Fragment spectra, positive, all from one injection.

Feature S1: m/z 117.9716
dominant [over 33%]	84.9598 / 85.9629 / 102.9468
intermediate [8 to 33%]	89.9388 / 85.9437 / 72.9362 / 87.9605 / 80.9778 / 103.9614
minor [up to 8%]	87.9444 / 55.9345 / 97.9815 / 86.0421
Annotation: Likely inorganic or metal-containing ion. Elutes at 18.9 min.

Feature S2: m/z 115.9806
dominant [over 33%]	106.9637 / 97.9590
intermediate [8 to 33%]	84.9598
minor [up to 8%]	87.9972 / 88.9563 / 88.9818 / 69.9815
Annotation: Likely inorganic or metal-containing ion. Elutes at 22.2 min.

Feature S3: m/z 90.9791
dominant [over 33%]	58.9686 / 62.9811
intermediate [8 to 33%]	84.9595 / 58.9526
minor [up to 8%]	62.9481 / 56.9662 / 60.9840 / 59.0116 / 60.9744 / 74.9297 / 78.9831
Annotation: Likely inorganic or metal-containing ion. Elutes at 23.1 min.

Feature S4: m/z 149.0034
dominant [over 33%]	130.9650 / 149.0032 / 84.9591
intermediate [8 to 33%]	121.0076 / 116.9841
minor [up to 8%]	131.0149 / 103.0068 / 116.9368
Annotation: Likely inorganic or metal-containing ion. Elutes at 21.3 min.

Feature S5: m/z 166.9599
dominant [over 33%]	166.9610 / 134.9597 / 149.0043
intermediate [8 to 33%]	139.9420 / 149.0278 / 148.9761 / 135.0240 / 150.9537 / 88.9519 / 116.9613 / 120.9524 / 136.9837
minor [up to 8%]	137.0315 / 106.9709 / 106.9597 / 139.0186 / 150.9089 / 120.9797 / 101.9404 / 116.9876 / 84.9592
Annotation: Likely inorganic or metal-containing ion. A better scan would help confirm this. Elutes at 19.0 min.

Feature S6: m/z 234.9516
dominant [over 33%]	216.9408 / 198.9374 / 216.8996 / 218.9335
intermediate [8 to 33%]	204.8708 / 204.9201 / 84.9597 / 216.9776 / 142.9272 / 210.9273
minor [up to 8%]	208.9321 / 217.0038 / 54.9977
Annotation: Likely inorganic or metal-containing ion. A better scan would help confirm this. Elutes at 21.2 min.

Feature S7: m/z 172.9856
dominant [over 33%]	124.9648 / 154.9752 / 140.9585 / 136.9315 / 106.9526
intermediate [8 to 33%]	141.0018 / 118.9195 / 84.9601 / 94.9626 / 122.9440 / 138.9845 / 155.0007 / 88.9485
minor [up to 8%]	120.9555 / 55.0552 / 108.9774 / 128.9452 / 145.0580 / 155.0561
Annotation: Likely inorganic or metal-containing ion. Elutes at 22.6 min.

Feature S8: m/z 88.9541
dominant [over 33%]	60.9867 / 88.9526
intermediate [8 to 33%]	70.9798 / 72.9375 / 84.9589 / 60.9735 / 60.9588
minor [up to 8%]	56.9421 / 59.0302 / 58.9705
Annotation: Likely inorganic or metal-containing ion. Elutes at 22.1 min.

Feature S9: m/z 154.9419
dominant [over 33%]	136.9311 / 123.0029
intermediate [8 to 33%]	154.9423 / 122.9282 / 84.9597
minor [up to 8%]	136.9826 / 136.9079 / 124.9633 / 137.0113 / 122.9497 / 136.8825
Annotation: Likely inorganic or metal-containing ion. Elutes at 19.9 min.

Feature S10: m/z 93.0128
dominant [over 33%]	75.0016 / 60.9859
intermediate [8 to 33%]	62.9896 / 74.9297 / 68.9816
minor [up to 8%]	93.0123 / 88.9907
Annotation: CH5N2OS+; most likely CH4N2OS as [M+H]+. No structure assigned. Elutes at 19.9 min.
Candidates for CH4N2OS [M+H]+, with the chance of each: hydroxythiourea, NC(=S)NO, p=0.11; diazenyl-methyl-oxidosulfanium, C[S+]([O-])N=N, p=0.07; hydroxy (1E)-N-aminomethanimidothioate, NN=CSO, p=0.04; hydroxy carbamimidothioate, N=C(N)SO, p=0.03; methoxysulfanyldiazene, COSN=N, p=0.03; not listed, p=0.72

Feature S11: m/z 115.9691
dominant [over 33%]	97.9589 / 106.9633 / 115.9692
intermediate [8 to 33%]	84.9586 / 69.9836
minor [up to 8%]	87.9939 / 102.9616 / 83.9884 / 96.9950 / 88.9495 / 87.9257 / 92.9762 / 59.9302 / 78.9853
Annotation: Likely inorganic or metal-containing ion. Elutes at 22.4 min.

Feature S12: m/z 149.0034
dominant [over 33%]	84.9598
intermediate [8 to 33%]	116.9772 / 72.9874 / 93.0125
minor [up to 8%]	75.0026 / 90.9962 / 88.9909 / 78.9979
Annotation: Likely inorganic or metal-containing ion. Elutes at 19.7 min.

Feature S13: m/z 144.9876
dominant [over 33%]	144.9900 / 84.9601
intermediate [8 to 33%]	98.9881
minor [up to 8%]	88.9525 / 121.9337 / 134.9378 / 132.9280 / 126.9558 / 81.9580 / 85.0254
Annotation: Likely inorganic or metal-containing ion. Elutes at 19.4 min.

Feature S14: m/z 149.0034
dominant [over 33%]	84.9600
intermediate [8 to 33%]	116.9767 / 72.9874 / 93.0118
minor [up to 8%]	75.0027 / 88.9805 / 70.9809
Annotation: Likely inorganic or metal-containing ion. Elutes at 19.2 min.

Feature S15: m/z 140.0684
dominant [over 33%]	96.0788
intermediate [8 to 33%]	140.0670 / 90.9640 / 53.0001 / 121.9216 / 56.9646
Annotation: Best ion formula, uncertain: C5H11NNaO2+. Elutes at 20.8 min.
Candidates for C5H11NO2 [M+Na]+, with the chance of each: VALINE, CC(C)C(N)C(=O)O, p=0.13; not listed, p=0.87
Annotated peaks: 140.0670: C5H11NNaO2+ precursor; 96.0788: C4H11NNa+ loss of CO2; 53.0001: CH2NaO+ loss of C4H9NO

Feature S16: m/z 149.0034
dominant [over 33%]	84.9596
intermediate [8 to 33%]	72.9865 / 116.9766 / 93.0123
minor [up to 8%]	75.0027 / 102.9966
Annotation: Likely inorganic or metal-containing ion. Elutes at 20.7 min.

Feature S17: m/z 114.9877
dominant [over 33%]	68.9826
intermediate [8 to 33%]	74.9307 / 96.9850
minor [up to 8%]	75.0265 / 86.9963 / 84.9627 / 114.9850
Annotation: Likely inorganic or metal-containing ion. A better scan would help confirm this. Elutes at 20.6 min.

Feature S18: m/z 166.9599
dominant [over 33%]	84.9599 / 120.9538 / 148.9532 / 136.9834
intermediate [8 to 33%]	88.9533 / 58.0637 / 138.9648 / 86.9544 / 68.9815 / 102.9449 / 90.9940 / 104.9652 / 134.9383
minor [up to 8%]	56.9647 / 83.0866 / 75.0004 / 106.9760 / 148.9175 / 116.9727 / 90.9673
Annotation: Likely inorganic or metal-containing ion. Elutes at 21.1 min.

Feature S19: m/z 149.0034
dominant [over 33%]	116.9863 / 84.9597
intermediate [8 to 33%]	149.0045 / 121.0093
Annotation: Likely inorganic or metal-containing ion. Elutes at 18.7 min.

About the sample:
Species: Mus musculus
Acquired on: 6545 Q-TOF LC/MS
Latitude and longitude as deposited: 40.00 N, 83.02 W
Extract: chloroform-methanol-water (1:3:1)
Health: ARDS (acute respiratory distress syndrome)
Treatment: IL-10 engineered extracellular vesicles
Material: bronchoalveolar lavage fluid
Study: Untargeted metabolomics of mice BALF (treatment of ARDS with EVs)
